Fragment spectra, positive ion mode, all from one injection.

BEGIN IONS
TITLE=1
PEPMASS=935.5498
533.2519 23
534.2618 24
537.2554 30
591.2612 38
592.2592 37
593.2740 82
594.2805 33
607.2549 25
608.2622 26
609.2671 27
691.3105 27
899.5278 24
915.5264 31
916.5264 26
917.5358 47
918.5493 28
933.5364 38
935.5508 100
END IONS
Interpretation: Neutral losses: 2 H2O to 899.5278. RT 9.0 min.

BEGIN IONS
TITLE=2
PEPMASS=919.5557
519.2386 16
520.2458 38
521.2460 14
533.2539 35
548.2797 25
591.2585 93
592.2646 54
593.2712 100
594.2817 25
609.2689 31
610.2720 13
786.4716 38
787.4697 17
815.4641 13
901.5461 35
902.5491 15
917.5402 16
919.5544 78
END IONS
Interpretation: Ion C55H75N4O8+, likely [M+H]+ of C55H74N4O8; structure open. Confidence 0.76. RT 9.1 min.
Peaks:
  919.5544 = C55H75N4O8+ (precursor)
  901.5461 = C55H73N4O7+ loss of H2O
  815.4641 = C51H63N2O7+
  787.4697 = C50H63N2O6+
  609.2689 = C35H37N4O6+
  593.2712 = C32H39N3O8+•
  592.2646 = C32H38N3O8+
  591.2585 = C35H35N4O5+
  548.2797 = C36H38NO4+

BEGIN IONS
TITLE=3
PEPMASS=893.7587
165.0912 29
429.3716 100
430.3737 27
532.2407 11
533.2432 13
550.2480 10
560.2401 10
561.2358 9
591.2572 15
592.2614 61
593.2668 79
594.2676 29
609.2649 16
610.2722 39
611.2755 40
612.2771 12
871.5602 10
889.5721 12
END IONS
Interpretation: Composition C58H101O6+; not identified further. A better scan would help confirm this. Much of the strong signal is not assigned to this ion. RT 9.1 min.

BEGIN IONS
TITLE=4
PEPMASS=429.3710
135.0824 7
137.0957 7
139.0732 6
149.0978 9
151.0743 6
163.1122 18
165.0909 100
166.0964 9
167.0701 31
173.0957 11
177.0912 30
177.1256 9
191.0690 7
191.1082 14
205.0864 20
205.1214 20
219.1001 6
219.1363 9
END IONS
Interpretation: Composition C29H49O2+; not identified further. Likely class: Prenol lipids. A better scan would help confirm this. Confidence 0.93. RT 9.1 min.
Ranked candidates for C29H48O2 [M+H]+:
  C=C(C)CCCC(C)CCCC(C)CCCC1(C)CCc2c(C)c(O)c(C)c(C)c2O1 (30%)
  C=C(C)C(CCC(C)CCCC(C)C)CCC1(C)CCc2c(C)c(O)c(C)c(C)c2O1 (3%)
  other (67%)
Peaks:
  205.1214 = C13H17O2+
  177.0912 = C11H13O2+
  173.0957 = C12H13O+
  165.0909 = C10H13O2+
  163.1122 = C11H15O+
  151.0743 = C9H11O2+
  137.0957 = C9H13O+

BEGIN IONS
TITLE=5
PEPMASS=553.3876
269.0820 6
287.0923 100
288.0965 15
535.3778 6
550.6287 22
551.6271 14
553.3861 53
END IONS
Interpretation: Ion C35H53O5+, likely [M+H]+ of C35H52O5; structure open. Likely class: Prenol lipids. Confidence 0.88. RT 9.2 min.
Peaks:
  553.3861 = C35H53O5+ (precursor)
  535.3778 = C35H51O4+ loss of H2O
  287.0923 = C16H15O5+

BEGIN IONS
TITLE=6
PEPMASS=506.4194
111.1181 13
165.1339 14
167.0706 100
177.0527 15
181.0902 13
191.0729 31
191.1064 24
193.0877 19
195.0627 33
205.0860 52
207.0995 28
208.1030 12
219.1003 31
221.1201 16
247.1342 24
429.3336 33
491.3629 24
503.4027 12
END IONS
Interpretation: Best ion formula, uncertain: C31H56NO4+. RT 9.2 min.

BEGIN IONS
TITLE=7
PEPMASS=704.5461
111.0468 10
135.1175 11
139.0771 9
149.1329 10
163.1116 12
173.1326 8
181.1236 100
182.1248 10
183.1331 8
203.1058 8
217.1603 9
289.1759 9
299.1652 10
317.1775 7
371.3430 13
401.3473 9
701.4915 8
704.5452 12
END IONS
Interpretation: Fragments with one fitting formula: 173.1326 C13H17+, 163.1116 C11H15O+, 149.1329 C11H17+. RT 9.2 min.

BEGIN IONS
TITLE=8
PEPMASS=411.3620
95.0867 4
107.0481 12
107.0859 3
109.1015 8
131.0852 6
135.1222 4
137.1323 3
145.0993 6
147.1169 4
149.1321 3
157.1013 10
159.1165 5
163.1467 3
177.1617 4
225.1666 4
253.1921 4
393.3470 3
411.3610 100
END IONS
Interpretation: Best ion formula, uncertain: C29H47O+. RT 9.2 min.

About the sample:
Organism or sample type: Atta texana
Acquired on: maXis
Material: fungus garden
Extract: dichloromethane-methanol (2:1)
Setting: fungus garden layer D
Method: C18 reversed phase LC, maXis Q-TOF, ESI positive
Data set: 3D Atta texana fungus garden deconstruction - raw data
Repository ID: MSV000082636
